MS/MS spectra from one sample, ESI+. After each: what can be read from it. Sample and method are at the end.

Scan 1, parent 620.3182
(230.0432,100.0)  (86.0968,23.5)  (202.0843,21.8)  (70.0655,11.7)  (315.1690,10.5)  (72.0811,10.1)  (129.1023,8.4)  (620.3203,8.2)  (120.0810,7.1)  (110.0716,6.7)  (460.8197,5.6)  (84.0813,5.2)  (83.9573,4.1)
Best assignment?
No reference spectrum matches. Formula candidates: C31H46N3O10+ (90% of fragment height). Low-mass fragments fit 129.1023 C6H13N2O+, 120.0810 C8H10N+, 110.0716 C5H8N3+, 86.0968 C5H12N+, 84.0813 C5H10N+, 72.0811 C4H10N+, 70.0655 C4H8N+. Retention time: 5.2 min.

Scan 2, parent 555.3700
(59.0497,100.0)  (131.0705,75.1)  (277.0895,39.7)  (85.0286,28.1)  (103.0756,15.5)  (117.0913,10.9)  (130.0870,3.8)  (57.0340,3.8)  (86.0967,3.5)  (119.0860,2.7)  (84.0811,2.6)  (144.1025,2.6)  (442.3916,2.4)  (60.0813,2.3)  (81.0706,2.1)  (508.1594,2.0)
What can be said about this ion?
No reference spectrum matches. Formula: undetermined. Low-mass fragments fit 131.0705 C6H11O3+, 117.0913 C6H13O2+, 103.0756 C5H11O2+, 85.0286 C4H5O2+, 59.0497 C3H7O+. Retention time: 4.9 min.

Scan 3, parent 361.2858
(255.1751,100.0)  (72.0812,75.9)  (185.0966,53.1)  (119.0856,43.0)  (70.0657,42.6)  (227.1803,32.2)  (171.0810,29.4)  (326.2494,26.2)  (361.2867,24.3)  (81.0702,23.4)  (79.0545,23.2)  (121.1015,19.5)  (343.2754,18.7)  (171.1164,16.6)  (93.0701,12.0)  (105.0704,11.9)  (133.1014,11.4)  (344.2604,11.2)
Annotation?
Tentative composition C22H37N2O2+. Another ion of the same compound would help confirm this. Retention time: 5.1 min.
Assigned peaks: 361.2867: precursor; 344.2604: C22H34NO2+ (loss of NH3); 343.2754: C22H35N2O+ (loss of H2O); 326.2494: C22H32NO+ (loss of H2O + NH3); 227.1803: C17H23+; 185.0966: C13H13O+; 171.1164: C13H15+; 171.0810: C12H11O+; 133.1014: C10H13+; 121.1015: C9H13+; 119.0856: C9H11+; 105.0704: C8H9+; 93.0701: C7H9+; 81.0702: C6H9+; 79.0545: C6H7+; 72.0812: C4H10N+; 70.0657: C4H8N+

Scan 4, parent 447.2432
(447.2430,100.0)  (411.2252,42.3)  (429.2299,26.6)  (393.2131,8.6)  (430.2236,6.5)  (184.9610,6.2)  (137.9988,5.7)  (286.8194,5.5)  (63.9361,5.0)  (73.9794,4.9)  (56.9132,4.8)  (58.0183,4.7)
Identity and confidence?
Tentative composition C28H32FN2O2+. A better scan would help confirm this. Retention time: 5.0 min.

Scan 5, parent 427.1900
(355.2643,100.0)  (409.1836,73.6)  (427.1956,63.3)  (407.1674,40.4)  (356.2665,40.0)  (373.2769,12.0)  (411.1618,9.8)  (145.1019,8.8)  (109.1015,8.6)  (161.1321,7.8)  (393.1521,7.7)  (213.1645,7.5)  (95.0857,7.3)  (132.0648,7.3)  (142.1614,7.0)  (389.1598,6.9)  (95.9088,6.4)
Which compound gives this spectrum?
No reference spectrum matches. Formula: undetermined. Low-mass fragments fit 145.1019 C11H13+, 109.1015 C8H13+, 95.0857 C7H11+. Retention time: 4.9 min.

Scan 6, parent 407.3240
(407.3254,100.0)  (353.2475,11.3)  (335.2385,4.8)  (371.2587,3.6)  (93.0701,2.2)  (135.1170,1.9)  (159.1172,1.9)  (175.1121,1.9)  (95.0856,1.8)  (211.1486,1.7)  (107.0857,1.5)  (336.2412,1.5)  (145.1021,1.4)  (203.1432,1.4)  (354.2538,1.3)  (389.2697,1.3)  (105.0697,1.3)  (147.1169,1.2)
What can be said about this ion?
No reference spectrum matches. Formula: undetermined. Low-mass fragments fit 159.1172 C12H15+, 147.1169 C11H15+, 145.1021 C11H13+, 135.1170 C10H15+, 107.0857 C8H11+, 105.0697 C8H9+, 95.0856 C7H11+, 93.0701 C7H9+. Retention time: 4.8 min.

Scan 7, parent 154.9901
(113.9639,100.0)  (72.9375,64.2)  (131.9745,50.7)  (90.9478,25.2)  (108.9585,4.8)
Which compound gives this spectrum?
Reads as inorganic or metal-containing ion. Retention time: 5.0 min.

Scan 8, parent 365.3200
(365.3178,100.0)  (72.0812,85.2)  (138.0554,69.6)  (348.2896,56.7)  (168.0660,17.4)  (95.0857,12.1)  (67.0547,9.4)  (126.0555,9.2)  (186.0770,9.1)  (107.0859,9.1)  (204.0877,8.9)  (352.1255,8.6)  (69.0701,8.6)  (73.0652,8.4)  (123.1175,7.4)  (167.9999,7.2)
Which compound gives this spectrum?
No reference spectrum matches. Formula: undetermined. Low-mass fragments fit 138.0554 C7H8NO2+, 126.0555 C6H8NO2+, 123.1175 C9H15+, 107.0859 C8H11+, 95.0857 C7H11+, 73.0652 C4H9O+, 72.0812 C4H10N+, 69.0701 C5H9+, 67.0547 C5H7+. Retention time: 5.1 min.

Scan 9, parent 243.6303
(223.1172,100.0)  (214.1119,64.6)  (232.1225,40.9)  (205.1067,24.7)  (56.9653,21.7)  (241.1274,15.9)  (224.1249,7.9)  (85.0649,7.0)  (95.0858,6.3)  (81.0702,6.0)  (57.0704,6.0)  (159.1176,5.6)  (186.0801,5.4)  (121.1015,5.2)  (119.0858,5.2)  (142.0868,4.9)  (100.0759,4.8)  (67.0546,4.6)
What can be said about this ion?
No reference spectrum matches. Formula: undetermined. Retention time: 4.9 min.

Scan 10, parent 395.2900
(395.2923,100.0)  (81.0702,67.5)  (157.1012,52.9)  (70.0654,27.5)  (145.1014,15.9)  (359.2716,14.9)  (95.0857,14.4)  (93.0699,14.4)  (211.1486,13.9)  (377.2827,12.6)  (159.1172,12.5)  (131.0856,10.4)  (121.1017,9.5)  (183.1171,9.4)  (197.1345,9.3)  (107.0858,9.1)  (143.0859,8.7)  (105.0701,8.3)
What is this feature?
Tentative composition C22H39N2O4+. A better scan would help confirm this. Retention time: 5.0 min.
Assigned peaks: 395.2923: precursor; 211.1486: C16H19+; 183.1171: C14H15+; 159.1172: C12H15+; 157.1012: C12H13+; 145.1014: C11H13+; 143.0859: C11H11+; 131.0856: C10H11+; 121.1017: C9H13+; 107.0858: C8H11+; 105.0701: C8H9+; 95.0857: C7H11+; 93.0699: C7H9+; 81.0702: C6H9+; 70.0654: C4H8N+

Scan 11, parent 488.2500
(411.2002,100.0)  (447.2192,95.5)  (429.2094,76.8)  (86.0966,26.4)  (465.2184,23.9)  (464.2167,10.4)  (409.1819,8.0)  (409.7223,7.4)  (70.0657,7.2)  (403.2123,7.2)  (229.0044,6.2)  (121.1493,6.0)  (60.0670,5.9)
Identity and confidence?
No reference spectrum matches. Formula: undetermined. Low-mass fragments fit 86.0966 C5H12N+, 70.0657 C4H8N+. Retention time: 5.2 min.

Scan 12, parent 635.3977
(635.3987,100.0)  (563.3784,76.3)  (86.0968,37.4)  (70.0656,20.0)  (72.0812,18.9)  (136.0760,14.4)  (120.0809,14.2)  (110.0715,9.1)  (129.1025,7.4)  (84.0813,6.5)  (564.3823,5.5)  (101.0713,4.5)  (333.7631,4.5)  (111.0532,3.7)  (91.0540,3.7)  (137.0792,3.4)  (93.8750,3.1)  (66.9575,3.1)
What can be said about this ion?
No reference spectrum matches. Formula: undetermined. Low-mass fragments fit 136.0760 C8H10NO+, 129.1025 C6H13N2O+, 120.0809 C8H10N+, 110.0715 C5H8N3+, 101.0713 C4H9N2O+, 86.0968 C5H12N+, 84.0813 C5H10N+, 72.0812 C4H10N+, 70.0656 C4H8N+. Retention time: 5.2 min.

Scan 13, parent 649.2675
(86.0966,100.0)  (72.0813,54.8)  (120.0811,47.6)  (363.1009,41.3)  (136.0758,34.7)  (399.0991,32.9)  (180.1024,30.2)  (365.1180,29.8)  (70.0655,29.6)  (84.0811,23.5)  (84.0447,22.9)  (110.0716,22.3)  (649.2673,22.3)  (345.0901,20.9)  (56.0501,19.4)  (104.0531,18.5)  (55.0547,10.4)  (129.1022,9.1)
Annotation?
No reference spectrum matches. Formula: undetermined. Low-mass fragments fit 136.0758 C8H10NO+, 129.1022 C6H13N2O+, 120.0811 C8H10N+, 110.0716 C5H8N3+, 86.0966 C5H12N+, 84.0811 C5H10N+, 84.0447 C4H6NO+, 72.0813 C4H10N+, 70.0655 C4H8N+, 56.0501 C3H6N+, 55.0547 C4H7+. Retention time: 5.1 min.

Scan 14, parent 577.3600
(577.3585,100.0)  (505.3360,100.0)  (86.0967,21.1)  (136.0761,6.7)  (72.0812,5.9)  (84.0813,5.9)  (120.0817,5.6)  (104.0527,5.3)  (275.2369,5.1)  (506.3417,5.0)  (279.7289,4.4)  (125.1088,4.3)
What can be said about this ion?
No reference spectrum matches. Formula: undetermined. Low-mass fragments fit 136.0761 C8H10NO+, 86.0967 C5H12N+, 84.0813 C5H10N+, 72.0812 C4H10N+. Retention time: 4.9 min.

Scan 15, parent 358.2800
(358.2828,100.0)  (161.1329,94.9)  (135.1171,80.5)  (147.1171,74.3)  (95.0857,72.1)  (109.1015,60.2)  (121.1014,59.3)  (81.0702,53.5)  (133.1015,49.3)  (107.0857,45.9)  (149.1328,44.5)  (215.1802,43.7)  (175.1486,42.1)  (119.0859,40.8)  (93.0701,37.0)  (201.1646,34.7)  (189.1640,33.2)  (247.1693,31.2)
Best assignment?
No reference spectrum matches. Formula: undetermined. Low-mass fragments fit 149.1328 C11H17+, 147.1171 C11H15+, 135.1171 C10H15+, 133.1015 C10H13+, 121.1014 C9H13+, 119.0859 C9H11+, 109.1015 C8H13+, 107.0857 C8H11+, 95.0857 C7H11+, 93.0701 C7H9+, 81.0702 C6H9+. Retention time: 5.0 min.

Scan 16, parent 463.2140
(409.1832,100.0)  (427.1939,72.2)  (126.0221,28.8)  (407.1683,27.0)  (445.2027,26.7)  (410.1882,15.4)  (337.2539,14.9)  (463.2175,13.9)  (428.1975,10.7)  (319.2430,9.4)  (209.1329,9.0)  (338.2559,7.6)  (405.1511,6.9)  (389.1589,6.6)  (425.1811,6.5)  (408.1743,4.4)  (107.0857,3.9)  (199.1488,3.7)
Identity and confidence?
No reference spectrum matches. Formula: undetermined. Mass differences fit 2 H2O to 427.1939, 3 H2O to 409.1832. Retention time: 4.9 min.

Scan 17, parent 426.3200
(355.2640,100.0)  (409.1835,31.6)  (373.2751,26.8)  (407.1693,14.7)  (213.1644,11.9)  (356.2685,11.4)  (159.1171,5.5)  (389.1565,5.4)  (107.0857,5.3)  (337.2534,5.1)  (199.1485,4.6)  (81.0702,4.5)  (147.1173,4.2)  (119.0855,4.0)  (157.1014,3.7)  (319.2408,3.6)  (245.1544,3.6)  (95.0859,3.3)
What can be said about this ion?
[M+NH4]+ of C24H40O5; probably cholic acid, CC(CCC(=O)O)C1CCC2C3C(O)CC4CC(O)CCC4(C)C3CC(O)C12C or a near isomer. Likely class: Steroids and steroid derivatives. Retention time: 4.9 min.
Ranked candidates for C24H40O5 [M+NH4]+: cholic acid, CC(CCC(=O)O)C1CCC2C3C(O)CC4CC(O)CCC4(C)C3CC(O)C12C: 38%; 6a,12a-Dihydroxylithocholic acid, CC(CCC(=O)O)C1CCC2C3CC(O)C4CC(O)CCC4(C)C3CC(O)C12C: 5%; avicholic acid, CC(CCC(=O)O)C1C(O)CC2C3C(O)CC4CC(O)CCC4(C)C3CCC21C: 4%; not listed: 53%
Assigned peaks: 373.2751: C24H37O3+ (loss of 2 H2O + NH3); 355.2640: C24H35O2+ (loss of H9NO3); 337.2534: C24H33O+ (loss of H11NO4); 213.1644: C16H21+; 199.1485: C15H19+; 159.1171: C12H15+; 147.1173: C11H15+; 107.0857: C8H11+; 81.0702: C6H9+

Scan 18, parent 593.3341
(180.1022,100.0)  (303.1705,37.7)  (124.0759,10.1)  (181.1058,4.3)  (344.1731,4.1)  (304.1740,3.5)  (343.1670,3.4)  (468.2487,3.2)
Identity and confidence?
[M+H]+ of C33H44N4O6; best candidate, uncertain: Urobilinogen, CCC1=C(C)C(Cc2[nH]c(Cc3[nH]c(CC4NC(=O)C(C)=C4CC)c(C)c3CCC(=O)O)c(CCC(=O)O)c2C)NC1=O. Likely class: Tetrapyrroles and derivatives. Retention time: 5.0 min.
Ranked candidates for C33H44N4O6 [M+H]+: Urobilinogen, CCC1=C(C)C(Cc2[nH]c(Cc3[nH]c(CC4NC(=O)C(C)=C4CC)c(C)c3CCC(=O)O)c(CCC(=O)O)c2C)NC1=O: 70%; CCC1=C(C)C(Cc2[nH]c(Cc3[nH]c(CC4NC(=O)C(CC)=C4C)c(C)c3CCC(=O)O)c(CCC(=O)O)c2C)NC1=O: 6%; not listed: 24%
Assigned peaks: 303.1705: C17H23N2O3+; 180.1022: C10H14NO2+; 124.0759: C7H10NO+

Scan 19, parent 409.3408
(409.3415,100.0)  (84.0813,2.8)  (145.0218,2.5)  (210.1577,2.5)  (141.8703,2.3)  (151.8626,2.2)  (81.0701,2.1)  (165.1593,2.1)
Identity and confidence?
Composition C22H46N2NaO3+; not identified further. Another ion of the same compound would help confirm this. Retention time: 5.2 min.

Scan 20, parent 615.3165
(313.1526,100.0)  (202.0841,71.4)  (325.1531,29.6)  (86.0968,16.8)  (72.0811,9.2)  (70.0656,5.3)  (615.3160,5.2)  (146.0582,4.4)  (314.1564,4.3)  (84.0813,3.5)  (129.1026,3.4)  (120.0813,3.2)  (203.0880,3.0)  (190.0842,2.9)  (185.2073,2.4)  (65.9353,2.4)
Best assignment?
[M+Na]+ of C33H44N4O6, probably Urobilinogen, CCC1=C(C)C(Cc2[nH]c(Cc3[nH]c(CC4NC(=O)C(C)=C4CC)c(C)c3CCC(=O)O)c(CCC(=O)O)c2C)NC1=O. Likely class: Tetrapyrroles and derivatives. Retention time: 5.0 min.
Ranked candidates for C33H44N4O6 [M+Na]+: Urobilinogen, CCC1=C(C)C(Cc2[nH]c(Cc3[nH]c(CC4NC(=O)C(C)=C4CC)c(C)c3CCC(=O)O)c(CCC(=O)O)c2C)NC1=O: 72%; CCC1=C(C)C(Cc2[nH]c(Cc3[nH]c(CC4NC(=O)C(CC)=C4C)c(C)c3CCC(=O)O)c(CCC(=O)O)c2C)NC1=O: 8%; not listed: 20%
Assigned peaks: 615.3160: precursor; 325.1531: C17H22N2NaO3+; 202.0841: C10H13NNaO2+; 146.0582: C7H9NNaO+; 86.0968: C5H12N+; 72.0811: C4H10N+; 70.0656: C4H8N+

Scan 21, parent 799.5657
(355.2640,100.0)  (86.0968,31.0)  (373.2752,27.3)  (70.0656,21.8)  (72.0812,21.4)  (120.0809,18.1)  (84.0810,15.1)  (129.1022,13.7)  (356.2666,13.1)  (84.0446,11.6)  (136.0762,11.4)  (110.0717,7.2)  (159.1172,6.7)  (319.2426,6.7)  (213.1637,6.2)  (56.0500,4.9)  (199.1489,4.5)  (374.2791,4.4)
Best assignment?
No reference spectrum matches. Formula: undetermined. Low-mass fragments fit 159.1172 C12H15+, 136.0762 C8H10NO+, 129.1022 C6H13N2O+, 120.0809 C8H10N+, 110.0717 C5H8N3+, 86.0968 C5H12N+, 84.0810 C5H10N+, 84.0446 C4H6NO+, 72.0812 C4H10N+, 70.0656 C4H8N+. Retention time: 4.9 min.

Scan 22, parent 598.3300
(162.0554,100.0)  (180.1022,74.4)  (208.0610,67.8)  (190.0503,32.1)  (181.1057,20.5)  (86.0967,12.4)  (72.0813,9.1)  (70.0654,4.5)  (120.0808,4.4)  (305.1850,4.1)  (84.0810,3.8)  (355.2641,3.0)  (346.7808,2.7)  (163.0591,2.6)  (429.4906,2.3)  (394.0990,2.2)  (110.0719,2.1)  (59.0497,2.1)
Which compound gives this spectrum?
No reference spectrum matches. Formula: undetermined. Low-mass fragments fit 86.0967 C5H12N+, 72.0813 C4H10N+. Retention time: 5.2 min.

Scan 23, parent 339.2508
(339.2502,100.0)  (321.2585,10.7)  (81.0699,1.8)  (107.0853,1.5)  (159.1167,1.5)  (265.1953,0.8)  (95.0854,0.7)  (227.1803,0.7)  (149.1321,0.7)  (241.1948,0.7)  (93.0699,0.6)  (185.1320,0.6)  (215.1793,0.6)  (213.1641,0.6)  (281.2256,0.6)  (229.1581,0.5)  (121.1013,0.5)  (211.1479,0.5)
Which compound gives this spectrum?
Tentative composition C18H36NaO4+. This spectrum alone may not be enough to confirm it. Retention time: 5.1 min.

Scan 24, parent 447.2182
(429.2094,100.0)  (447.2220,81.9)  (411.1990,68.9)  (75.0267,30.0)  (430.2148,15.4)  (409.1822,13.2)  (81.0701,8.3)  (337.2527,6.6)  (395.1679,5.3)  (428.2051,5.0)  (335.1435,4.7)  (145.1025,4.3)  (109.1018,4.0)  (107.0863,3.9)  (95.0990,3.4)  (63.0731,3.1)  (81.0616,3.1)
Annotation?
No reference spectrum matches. Formula: undetermined. Mass differences fit H2O to 429.2094. Low-mass fragments fit 81.0701 C6H9+. Retention time: 5.1 min.

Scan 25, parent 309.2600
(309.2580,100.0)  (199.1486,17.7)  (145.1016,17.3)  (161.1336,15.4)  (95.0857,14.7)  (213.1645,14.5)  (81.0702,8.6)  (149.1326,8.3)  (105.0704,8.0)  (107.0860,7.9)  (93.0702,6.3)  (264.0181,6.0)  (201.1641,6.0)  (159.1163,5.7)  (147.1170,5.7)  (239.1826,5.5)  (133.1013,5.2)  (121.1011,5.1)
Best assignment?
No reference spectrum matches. Formula: undetermined. Low-mass fragments fit 149.1326 C11H17+, 145.1016 C11H13+, 121.1011 C9H13+, 107.0860 C8H11+, 105.0704 C8H9+, 95.0857 C7H11+, 93.0702 C7H9+, 81.0702 C6H9+. Retention time: 5.2 min.

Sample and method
Source: Mus musculus
MS platform: Q Exactive
Extract: methanol-water (1:1)
Material: caecum
Method: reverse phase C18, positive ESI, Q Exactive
Project: ABX 3D Mouse Plates 1-16
